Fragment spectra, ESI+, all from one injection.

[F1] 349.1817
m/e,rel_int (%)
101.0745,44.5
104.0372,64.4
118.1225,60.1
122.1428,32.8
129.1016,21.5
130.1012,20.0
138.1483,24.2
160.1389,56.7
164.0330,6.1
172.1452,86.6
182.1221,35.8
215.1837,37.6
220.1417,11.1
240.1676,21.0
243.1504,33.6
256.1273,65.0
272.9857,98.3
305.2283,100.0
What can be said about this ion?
Precursor loses C5H7NO3 to 220.1417. Small ions: 118.1225 C6H16NO+. Eluted at 0.9 min.

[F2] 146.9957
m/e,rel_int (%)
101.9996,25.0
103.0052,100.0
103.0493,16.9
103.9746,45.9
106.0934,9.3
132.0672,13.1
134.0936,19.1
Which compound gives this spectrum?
Best ion formula, uncertain: C4H4ClN2O2+. This scan alone may not settle the call. Some main peaks are unassigned, so the spectrum may be mixed. Eluted at 0.9 min.

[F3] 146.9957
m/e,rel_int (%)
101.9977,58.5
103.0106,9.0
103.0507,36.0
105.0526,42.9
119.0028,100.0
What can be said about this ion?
Best ion formula, uncertain: C4H4ClN2O2+. This scan alone may not settle the call. Eluted at 0.9 min.

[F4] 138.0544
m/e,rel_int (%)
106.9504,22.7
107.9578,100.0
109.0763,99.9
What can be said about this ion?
Best ion formula, uncertain: C7H8NO2+. Some main peaks are unassigned, so the spectrum may be mixed. Eluted at 1.0 min.

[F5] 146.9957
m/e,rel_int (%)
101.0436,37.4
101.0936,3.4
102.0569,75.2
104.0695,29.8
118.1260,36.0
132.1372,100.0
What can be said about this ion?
Best ion formula, uncertain: C4H4ClN2O2+. This scan alone may not settle the call. Some main peaks are unassigned, so the spectrum may be mixed. Eluted at 1.1 min.

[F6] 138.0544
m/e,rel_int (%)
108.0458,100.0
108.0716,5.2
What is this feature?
Tentatively Trigonelline, C[n+]1cccc(C(=O)[O-])c1 or a related isomer (C7H8NO2, [M]+). This scan alone may not settle the call. Eluted at 2.3 min.
Ranked candidates: Trigonelline, C[n+]1cccc(C(=O)[O-])c1 as [M]+ 0.43; Homarine, C[n+]1ccccc1C(=O)[O-] as [M+H]+ 0.19; something else 0.38
Annotated peaks: m/z 108.0458 C6H6NO+ (loss of CH2O)

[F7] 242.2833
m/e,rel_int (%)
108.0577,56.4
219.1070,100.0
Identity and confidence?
The ion is C16H36N+. This scan alone may not settle the call. Some main peaks are unassigned, so the spectrum may be mixed. Eluted at 3.4 min.

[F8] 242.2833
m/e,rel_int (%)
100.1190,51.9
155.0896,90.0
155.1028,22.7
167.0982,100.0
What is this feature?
The ion is C16H36N+. Some main peaks are unassigned, so the spectrum may be mixed. Eluted at 3.5 min.

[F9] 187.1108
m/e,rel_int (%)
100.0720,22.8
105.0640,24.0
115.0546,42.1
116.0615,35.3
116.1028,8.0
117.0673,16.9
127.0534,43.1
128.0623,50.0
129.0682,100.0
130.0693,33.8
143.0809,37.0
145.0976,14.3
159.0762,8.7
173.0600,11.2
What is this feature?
Ion C13H15O+, likely [M+H]+ of C13H14O; structure open. Eluted at 3.7 min.
Annotated peaks: m/z 129.0682 C10H9+ (loss of C3H6O); m/z 127.0534 C10H7+ (loss of C3H8O); m/z 115.0546 C9H7+ (loss of C4H8O)

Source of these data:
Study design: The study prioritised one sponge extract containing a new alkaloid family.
Sample: run type: standard; method: UPLC-QTOF MS/MS, Agilent 6545
Dataset: Marine Specimens Lab
